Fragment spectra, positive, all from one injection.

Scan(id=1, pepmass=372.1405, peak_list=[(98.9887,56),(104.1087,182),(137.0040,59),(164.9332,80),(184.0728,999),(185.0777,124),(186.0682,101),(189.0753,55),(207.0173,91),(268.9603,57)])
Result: Ion C13H27NO9P+, likely [M+H]+ of C13H26NO9P; structure open. Likely class: Glycerophospholipids. This scan alone may not settle the call. (p = 0.91). It comes off at 0.4 min.
Assigned peaks: 189.0753: C8H13O5+; 184.0728: C5H15NO4P+

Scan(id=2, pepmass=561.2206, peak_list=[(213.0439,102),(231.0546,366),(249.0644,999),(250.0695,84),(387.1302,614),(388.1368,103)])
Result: Ion formula probably C26H41O9S2+. Another ion of the same compound would help confirm this. (p = 0.77). It comes off at 2.9 min.
Assigned peaks: 387.1302: C18H27O5S2+; 231.0546: C6H15O7S+; 213.0439: C6H13O6S+

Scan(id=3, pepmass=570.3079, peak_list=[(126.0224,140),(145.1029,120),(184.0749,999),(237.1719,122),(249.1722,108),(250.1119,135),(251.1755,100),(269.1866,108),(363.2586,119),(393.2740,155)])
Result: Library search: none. Ranked ion formulas (unconfirmed): C29H50NO6P2+ 0.36. It comes off at 3.8 min.

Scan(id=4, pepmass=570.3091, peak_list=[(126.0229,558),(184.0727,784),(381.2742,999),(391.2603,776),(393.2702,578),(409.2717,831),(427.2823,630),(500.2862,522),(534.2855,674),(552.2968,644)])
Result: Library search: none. Ranked ion formulas (unconfirmed): C29H48NO8S+ 0.08. Precursor loses H2O to 552.2968. It comes off at 3.9 min.

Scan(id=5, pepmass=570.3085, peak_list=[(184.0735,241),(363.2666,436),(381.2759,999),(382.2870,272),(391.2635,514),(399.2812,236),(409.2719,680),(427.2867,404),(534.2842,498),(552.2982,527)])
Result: Ion formula probably C29H48NO8S+. This scan alone may not settle the call. (p = 0.78). It comes off at 3.9 min.
Assigned peaks: 552.2982: C29H46NO7S+ (loss of H2O); 534.2842: C29H44NO6S+ (loss of 2 H2O); 409.2719: C27H37O3+; 381.2759: C26H37O2+; 363.2666: C26H35O+

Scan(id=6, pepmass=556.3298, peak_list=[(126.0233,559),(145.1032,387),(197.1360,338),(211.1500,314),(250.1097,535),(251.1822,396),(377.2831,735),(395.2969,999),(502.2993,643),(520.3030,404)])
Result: Ion formula probably C29H50NO7S+. This scan alone may not settle the call. (p = 0.90). It comes off at 4.1 min.
Assigned peaks: 502.2993: C29H44NO4S+ (loss of 3 H2O); 377.2831: C27H37O+; 251.1822: C16H27S+; 197.1360: C12H21S+; 145.1032: C8H17S+; 126.0233: C2H8NO3S+

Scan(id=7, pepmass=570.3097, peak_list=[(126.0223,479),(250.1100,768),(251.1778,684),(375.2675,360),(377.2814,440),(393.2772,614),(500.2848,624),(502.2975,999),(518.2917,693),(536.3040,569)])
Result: Ion formula probably C29H48NO8S+. This scan alone may not settle the call. (p = 0.84). It comes off at 4.1 min.
Assigned peaks: 393.2772: C27H37O2+; 377.2814: C27H37O+; 375.2675: C27H35O+; 251.1778: C19H23+; 250.1100: C10H20NO4S+; 126.0223: C2H8NO3S+

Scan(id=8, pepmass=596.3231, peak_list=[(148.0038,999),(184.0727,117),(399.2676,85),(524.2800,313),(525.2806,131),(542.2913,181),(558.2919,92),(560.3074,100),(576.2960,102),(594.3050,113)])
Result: Ion C29H51NNaO8S+, likely [M+Na]+ of C29H51NO8S; structure open. Likely class: Steroids and steroid derivatives. (p = 0.88). It comes off at 4.1 min.
Assigned peaks: 184.0727: C10H11NNaO+

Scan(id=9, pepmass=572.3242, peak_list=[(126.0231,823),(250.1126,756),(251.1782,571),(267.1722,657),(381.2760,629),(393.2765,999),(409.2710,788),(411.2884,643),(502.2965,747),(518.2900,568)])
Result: Ion formula probably C29H50NO8S+. (p = 0.54). It comes off at 4.2 min.
Assigned peaks: 411.2884: C27H39O3+; 409.2710: C27H37O3+; 393.2765: C27H37O2+; 381.2760: C26H37O2+; 267.1722: C19H23O+; 251.1782: C19H23+; 250.1126: C10H20NO4S+; 126.0231: C2H8NO3S+

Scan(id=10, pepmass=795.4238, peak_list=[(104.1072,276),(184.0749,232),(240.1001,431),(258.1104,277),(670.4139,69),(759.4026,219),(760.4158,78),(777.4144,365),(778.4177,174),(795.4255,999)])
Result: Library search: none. No confident formula. Precursor loses H2O to 777.4144, 2 H2O to 759.4026. Low-mass fragments fit 104.1072 C5H14NO+. It comes off at 4.4 min.

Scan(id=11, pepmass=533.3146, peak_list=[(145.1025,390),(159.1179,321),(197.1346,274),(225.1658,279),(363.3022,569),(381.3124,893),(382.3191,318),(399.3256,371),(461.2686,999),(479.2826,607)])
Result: [M+H]+ of C27H48O8S; a weak lead is 5b-Cyprinol sulfate, CC(CCCC(CO)COS(=O)(=O)O)C1CCC2C3C(O)CC4CC(O)CCC4(C)C3CC(O)C12C or something close to it. (p = 0.65). It comes off at 4.4 min.
Assigned peaks: 479.2826: C27H43O5S+ (loss of 3 H2O); 461.2686: C27H41O4S+ (loss of H8O4); 399.3256: C24H47O2S+; 197.1346: C12H21S+; 159.1179: C12H15+; 145.1025: C11H13+

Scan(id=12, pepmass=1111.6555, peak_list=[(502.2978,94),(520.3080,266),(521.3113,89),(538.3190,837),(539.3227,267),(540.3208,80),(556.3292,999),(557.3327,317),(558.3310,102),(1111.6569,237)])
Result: Composition C58H99N2O14S2+; not identified further. Another ion of the same compound would help confirm this. Some main peaks are unassigned, so the spectrum may be mixed. It comes off at 4.5 min.

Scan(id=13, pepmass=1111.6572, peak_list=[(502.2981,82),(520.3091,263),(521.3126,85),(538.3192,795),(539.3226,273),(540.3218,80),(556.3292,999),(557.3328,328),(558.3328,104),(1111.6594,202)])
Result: Composition C58H99N2O14S2+; not identified further. Another ion of the same compound would help confirm this. Some main peaks are unassigned, so the spectrum may be mixed. It comes off at 4.5 min.

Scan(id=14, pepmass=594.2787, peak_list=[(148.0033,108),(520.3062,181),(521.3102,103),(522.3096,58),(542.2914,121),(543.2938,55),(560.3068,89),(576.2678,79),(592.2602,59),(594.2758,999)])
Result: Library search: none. Ranked ion formulas (unconfirmed): C29H46ClNNaO8+ 0.31. Precursor loses H2O to 576.2678. It comes off at 4.6 min.

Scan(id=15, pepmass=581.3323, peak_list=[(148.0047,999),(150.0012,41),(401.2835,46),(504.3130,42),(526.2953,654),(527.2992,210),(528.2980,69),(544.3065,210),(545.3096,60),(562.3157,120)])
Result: Ion C29H51NNaO7S+, likely [M+Na]+ of C29H51NO7S; structure open. Likely class: Steroids and steroid derivatives. What was isolated is the M+1 isotope of that ion. (p = 0.89). It comes off at 4.8 min.

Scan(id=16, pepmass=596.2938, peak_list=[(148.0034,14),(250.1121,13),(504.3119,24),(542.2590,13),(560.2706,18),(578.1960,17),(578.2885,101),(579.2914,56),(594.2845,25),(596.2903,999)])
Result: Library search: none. No confident formula. Precursor loses H2O to 578.2885, 2 H2O to 560.2706. It comes off at 4.8 min.

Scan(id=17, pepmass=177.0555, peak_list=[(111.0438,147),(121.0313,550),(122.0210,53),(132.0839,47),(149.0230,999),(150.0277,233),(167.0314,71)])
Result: Tentatively Monoethyl phthalate, CCOC(=O)c1ccccc1C(=O)O (C10H10O4, [M+H-H2O]+). This scan alone may not settle the call. (p = 0.55). It comes off at 4.9 min.
Chance of each structure for C10H10O4 [M+H-H2O]+: Monoethyl phthalate, CCOC(=O)c1ccccc1C(=O)O, p=55%; none of these, p=45%
Assigned peaks: 149.0230: C8H5O3+ (loss of C2H4); 111.0438: C6H7O2+ (loss of C4H2O)

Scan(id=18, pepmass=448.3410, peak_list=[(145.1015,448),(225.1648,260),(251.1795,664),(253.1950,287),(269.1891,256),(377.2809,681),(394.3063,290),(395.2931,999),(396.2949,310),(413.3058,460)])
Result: Ion formula probably C27H46NO4+. Likely class: Steroids and steroid derivatives. (p = 0.86). It comes off at 4.9 min.
Assigned peaks: 413.3058: C27H41O3+ (loss of H2O + NH3); 395.2931: C27H39O2+ (loss of 2 H2O + NH3); 377.2809: C27H37O+ (loss of H9NO3); 225.1648: C17H21+; 145.1015: C11H13+

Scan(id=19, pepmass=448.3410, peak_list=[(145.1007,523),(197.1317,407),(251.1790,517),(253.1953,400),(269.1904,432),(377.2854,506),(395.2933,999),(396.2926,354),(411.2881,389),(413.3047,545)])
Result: Ion formula probably C27H46NO4+. (p = 0.86). It comes off at 5.0 min.
Assigned peaks: 413.3047: C27H41O3+ (loss of H2O + NH3); 396.2926: C26H38NO2+ (loss of CH8O2); 395.2933: C27H39O2+ (loss of 2 H2O + NH3); 377.2854: C27H37O+ (loss of H9NO3); 197.1317: C15H17+; 145.1007: C11H13+

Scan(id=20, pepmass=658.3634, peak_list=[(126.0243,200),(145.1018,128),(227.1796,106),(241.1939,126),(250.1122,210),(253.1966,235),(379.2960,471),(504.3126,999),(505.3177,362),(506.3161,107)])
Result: Ion formula probably C35H54NaO10+. What was isolated is the M+1 isotope of that ion. (p = 0.70). It comes off at 5.1 min.

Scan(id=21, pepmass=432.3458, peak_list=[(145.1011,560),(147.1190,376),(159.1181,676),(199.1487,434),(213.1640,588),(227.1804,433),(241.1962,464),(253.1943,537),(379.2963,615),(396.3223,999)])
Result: Ion formula probably C27H46NO3+. Likely class: Steroids and steroid derivatives. (p = 0.82). It comes off at 5.2 min.
Assigned peaks: 379.2963: C27H39O+ (loss of 2 H2O + NH3); 241.1962: C18H25+; 227.1804: C17H23+; 213.1640: C16H21+; 199.1487: C15H19+; 159.1181: C12H15+; 145.1011: C11H13+

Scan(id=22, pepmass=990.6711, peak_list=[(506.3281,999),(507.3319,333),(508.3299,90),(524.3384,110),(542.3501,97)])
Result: Ion formula probably C56H93N3NaO10+. Another ion of the same compound would help confirm this. (p = 0.54). It comes off at 5.4 min.

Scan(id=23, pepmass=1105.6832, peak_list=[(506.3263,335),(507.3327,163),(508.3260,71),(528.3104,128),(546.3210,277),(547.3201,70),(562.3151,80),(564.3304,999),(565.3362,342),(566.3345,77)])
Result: Ion formula probably C58H102N2NaO12S2+. Some main peaks are unassigned, so the spectrum may be mixed. It comes off at 5.5 min.

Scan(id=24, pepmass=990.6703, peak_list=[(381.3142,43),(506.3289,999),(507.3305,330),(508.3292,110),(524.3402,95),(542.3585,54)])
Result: Ion formula probably C56H93N3NaO10+. Another ion of the same compound would help confirm this. (p = 0.68). It comes off at 5.5 min.

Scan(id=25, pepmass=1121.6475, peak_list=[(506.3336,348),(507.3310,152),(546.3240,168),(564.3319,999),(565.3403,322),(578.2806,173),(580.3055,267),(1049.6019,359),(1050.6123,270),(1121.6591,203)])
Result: Ion formula probably C58H102KN2O12S2+. Another ion of the same compound would help confirm this. Some main peaks are unassigned, so the spectrum may be mixed. It comes off at 5.5 min.

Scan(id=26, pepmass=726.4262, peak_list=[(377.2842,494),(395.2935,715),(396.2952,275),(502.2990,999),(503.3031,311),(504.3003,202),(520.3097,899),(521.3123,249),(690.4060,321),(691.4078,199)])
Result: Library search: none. No confident formula. Precursor loses 2 H2O to 690.4060. It comes off at 5.6 min.

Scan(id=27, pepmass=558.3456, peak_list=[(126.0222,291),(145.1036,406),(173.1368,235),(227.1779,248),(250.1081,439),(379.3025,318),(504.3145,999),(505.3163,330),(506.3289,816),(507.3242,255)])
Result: Ion formula probably C29H52NO7S+. (p = 0.59). It comes off at 5.6 min.
Chance of each structure for C29H51NO7S [M+H]+: CC(CCCC(C)C1CCC2C3C(O)CC4CC(O)CCC4(C)C3CC(O)C12C)C(=O)NCCS(=O)(=O)O, p=15%; CC(CCCC(C)C1CCC2C3C(O)CC4CC(O)CC(O)C4(C)C3CCC12C)C(=O)NCCS(=O)(=O)O, p=4%; none of these, p=81%
Assigned peaks: 504.3145: C29H46NO4S+ (loss of 3 H2O); 250.1081: C13H16NO4+; 227.1779: C17H23+; 173.1368: C10H21S+; 145.1036: C8H17S+; 126.0222: C2H8NO3S+

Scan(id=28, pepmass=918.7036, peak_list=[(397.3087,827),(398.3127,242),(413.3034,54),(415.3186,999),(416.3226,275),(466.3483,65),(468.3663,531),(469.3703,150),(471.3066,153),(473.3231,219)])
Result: Ion formula probably C54H96NO10+. Another ion of the same compound would help confirm this. (p = 0.85). It comes off at 5.7 min.
Assigned peaks: 466.3483: C34H44N+; 415.3186: C27H43O3+; 413.3034: C27H41O3+; 397.3087: C27H41O2+

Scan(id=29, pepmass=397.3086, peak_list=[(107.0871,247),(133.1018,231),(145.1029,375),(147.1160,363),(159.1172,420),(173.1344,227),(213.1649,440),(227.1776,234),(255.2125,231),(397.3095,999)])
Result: Ion C27H41O2+, likely [M+H-2H2O]+ of C27H44O4; structure open. Likely class: Steroids and steroid derivatives. (p = 0.78). It comes off at 5.7 min.
Assigned peaks: 397.3095: C27H41O2+ precursor; 255.2125: C19H27+; 227.1776: C17H23+; 213.1649: C16H21+; 159.1172: C12H15+; 147.1160: C11H15+; 133.1018: C10H13+; 107.0871: C8H11+

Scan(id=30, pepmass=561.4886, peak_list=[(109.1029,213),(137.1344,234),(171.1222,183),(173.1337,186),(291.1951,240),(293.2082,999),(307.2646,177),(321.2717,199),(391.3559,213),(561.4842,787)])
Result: Composition C36H65O4+; not identified further. This scan alone may not settle the call. It comes off at 6.2 min.

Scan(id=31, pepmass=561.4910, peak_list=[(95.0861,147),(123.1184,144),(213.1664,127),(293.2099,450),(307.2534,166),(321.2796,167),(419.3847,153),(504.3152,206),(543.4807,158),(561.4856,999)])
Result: Composition C36H65O4+; not identified further. This scan alone may not settle the call. It comes off at 6.2 min.

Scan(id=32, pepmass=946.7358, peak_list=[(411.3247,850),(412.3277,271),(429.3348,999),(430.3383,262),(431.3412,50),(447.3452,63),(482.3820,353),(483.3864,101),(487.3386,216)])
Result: Ion C56H100NO10+, likely [2M+NH4]+ of C28H48O5; structure open. Likely class: Steroids and steroid derivatives. Another ion of the same compound would help confirm this. (p = 0.89). It comes off at 6.5 min.
Assigned peaks: 447.3452: C28H47O4+; 429.3348: C28H45O3+; 411.3247: C28H43O2+

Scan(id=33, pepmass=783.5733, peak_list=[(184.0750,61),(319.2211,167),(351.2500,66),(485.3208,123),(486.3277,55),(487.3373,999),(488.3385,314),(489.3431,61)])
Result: Tentatively the lipid PC 34:1 (C42H82NO8P, [M+Na]+). What was isolated is the M+1 isotope of that ion. (p = 0.54). It comes off at 6.5 min.

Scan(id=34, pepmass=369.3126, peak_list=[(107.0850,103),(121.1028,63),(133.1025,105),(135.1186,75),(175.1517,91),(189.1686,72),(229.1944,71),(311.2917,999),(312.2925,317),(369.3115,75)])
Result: Composition C26H41O+; not identified further. This scan alone may not settle the call. Some main peaks are unassigned, so the spectrum may be mixed. It comes off at 6.6 min.

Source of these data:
Source given for the study: animalia
MS platform: maXis
Preparation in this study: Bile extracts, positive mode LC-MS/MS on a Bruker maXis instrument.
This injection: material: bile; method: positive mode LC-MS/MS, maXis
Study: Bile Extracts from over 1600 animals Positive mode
